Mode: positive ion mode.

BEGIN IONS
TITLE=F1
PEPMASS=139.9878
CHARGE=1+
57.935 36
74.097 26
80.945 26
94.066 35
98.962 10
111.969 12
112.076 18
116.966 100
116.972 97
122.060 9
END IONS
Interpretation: Likely inorganic or metal-containing ion. Retention time: 1.2 min.

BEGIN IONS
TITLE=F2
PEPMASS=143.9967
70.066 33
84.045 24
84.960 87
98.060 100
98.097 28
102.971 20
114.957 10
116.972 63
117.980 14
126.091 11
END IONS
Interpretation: Likely calcium adduct ion: CaC4H5N2Na+. This scan alone may not settle the call. Retention time: 1.3 min.

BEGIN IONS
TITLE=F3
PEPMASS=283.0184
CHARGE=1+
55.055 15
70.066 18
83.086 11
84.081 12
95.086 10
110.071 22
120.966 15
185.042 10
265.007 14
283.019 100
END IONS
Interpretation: Mass differences fit H3PO4 to 185.042, C6H10O5 to 120.966. Low-mass fragments fit 70.066 C4H8N+, 55.055 C4H7+. No confident formula. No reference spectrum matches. Retention time: 1.3 min.

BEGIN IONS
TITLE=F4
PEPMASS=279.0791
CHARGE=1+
70.066 54 C4H8N+
84.081 30 C5H10N+
86.006 59 C3H4NS+
86.097 22
132.011 91 C4H6NO2S+
148.043 31 C5H10NO2S+
148.075 100 C9H10NO+
149.023 31 C8H5O3+
189.999 23
190.032 34 C10H8NOS+ loss of C3H7NO2
END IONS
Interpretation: Tentatively O=C(O)C1CSC(Cc2c[nH]c3ccc(O)cc23)N1 (C13H14N2O3S, [M+H]+). Retention time: 1.3 min.
Candidates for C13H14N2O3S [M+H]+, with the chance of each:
O=C(O)C1CSC(Cc2c[nH]c3ccc(O)cc23)N1 0.63
other 0.37

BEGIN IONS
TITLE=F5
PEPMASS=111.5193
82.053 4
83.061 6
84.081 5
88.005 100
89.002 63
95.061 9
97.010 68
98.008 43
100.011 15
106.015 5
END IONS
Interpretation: No confident formula. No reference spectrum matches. Retention time: 1.3 min.

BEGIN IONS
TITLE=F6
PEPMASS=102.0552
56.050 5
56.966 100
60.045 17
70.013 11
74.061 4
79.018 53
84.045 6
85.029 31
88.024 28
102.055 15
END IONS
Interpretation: Ion formula probably C4H8NO2+. Some main peaks are unassigned, so the spectrum may be mixed. Retention time: 1.3 min.

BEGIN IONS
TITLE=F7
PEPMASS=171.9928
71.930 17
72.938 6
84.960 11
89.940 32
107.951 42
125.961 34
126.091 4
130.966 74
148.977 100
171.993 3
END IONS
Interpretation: Likely inorganic or metal-containing ion. Retention time: 1.3 min.

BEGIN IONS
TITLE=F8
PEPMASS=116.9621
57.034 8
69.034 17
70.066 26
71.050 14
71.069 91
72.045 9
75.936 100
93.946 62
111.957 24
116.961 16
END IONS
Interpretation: No confident formula. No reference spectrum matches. Retention time: 1.3 min.

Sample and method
Source: Golden Syrian hamster
Mass spectrometer: Q Exactive Plus
Study design: Golden Syrian hamsters were infected with Leishmania donovani, some also given antibiotics (ABX), alongside naive controls. Liver, gut and spleen extracts were profiled by untargeted LC-MS to find metabolites perturbed by infection in each organ.
Method: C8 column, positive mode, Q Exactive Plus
Material: gut
Health: infected with Leishmania donovani
Treatment: no antibiotics
Title: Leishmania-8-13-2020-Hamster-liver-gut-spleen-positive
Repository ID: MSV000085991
